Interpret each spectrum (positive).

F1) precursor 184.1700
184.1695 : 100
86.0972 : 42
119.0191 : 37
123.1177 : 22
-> Tentative composition C11H22NO+. This scan alone may not settle the call. Confidence 0.80. The spectrum may be mixed. Retention 4.9 min. Energy setting: 30.
Peak formulas, by exact mass: m/z 184.1695 C11H22NO+ (precursor); m/z 123.1177 C9H15+; m/z 86.0972 C5H12N+
Chance of each structure for C11H21NO [M+H]+: 1-piperidin-1-ylhexan-1-one, CCCCCC(=O)N1CCCCC1 (17%); not listed (83%)

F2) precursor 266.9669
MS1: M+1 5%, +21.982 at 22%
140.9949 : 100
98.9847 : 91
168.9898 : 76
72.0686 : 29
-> [M+H]+ of C3H8O10P2; a weak lead is 2,3-Bisphosphoglyceric acid, O=C(O)C(COP(=O)(O)O)OP(=O)(O)O or something close to it. Confidence 0.61. Retention 4.9 min. Energy setting: 30.
Peak formulas, by exact mass: m/z 168.9898 C3H6O6P+; m/z 140.9949 C2H6O5P+; m/z 98.9847 H4O4P+
Chance of each structure for C3H8O10P2 [M+H]+: 2,3-Bisphosphoglyceric acid, O=C(O)C(COP(=O)(O)O)OP(=O)(O)O (38%); 1,3-Bisphosphoglyceric acid, O=C(OP(=O)(O)O)C(O)COP(=O)(O)O (9%); (1,2-dihydroxy-3-oxo-3-phosphonooxypropyl)phosphonic acid, O=C(OP(=O)(O)O)C(O)C(O)P(=O)(O)O (3%); not listed (50%)

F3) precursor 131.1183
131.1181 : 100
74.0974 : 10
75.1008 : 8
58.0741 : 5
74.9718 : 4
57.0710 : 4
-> Ion formula C6H15N2O+; adduct and structure open. This scan alone may not settle the call. The spectrum may be mixed. Retention 4.9 min. Energy setting: 30.

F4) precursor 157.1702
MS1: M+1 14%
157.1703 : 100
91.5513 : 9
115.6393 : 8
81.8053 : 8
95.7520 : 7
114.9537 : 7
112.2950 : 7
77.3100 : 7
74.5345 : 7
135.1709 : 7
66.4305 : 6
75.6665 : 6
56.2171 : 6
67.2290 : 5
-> Tentative composition C9H21N2+. This scan alone may not settle the call. Retention 5.0 min. Energy setting: 30.

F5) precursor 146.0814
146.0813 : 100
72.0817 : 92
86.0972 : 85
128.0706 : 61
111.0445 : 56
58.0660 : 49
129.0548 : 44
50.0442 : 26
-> Tentative composition C6H12NO3+. Confidence 0.83. The spectrum may be mixed. Retention 5.0 min. Energy setting: 30.
Peak formulas, by exact mass: m/z 146.0813 C6H12NO3+ (precursor); m/z 129.0548 C6H9O3+; m/z 128.0706 C6H10NO2+; m/z 111.0445 C6H7O2+; m/z 72.0817 C4H10N+; m/z 58.0660 C3H8N+

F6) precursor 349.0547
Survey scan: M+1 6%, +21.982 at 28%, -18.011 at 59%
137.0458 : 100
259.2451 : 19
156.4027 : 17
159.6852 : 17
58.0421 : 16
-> [M+H]+ of C10H13N4O8P; a weak lead is Inosine-5'-monophosphate, O=c1nc[nH]c2c1ncn2C1OC(COP(=O)(O)O)C(O)C1O or something close to it. Confidence 0.52. Retention 5.0 min. Energy setting: 30.
Chance of each structure for C10H13N4O8P [M+H]+: Inosine-5'-monophosphate, O=c1nc[nH]c2c1ncn2C1OC(COP(=O)(O)O)C(O)C1O (34%); not listed (66%)

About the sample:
Species: Homo sapiens
MS platform: Thermo Q Exactive Orbitrap
Study design: Untargeted lipidomics of whole blood from patients with maple syrup urine disease (MSUD), MSUD patients after liver transplantation, and healthy controls. The study asks how blood lipid profiles differ between these groups.
Sample metadata: extract: methanol; clinical group: healthy control; material: whole blood; method: reversed-phase C18, positive mode; chromatography: Reversed phase; Phenomenex Kinetex C18 (30 x 2.1mm,1.7um)
Project: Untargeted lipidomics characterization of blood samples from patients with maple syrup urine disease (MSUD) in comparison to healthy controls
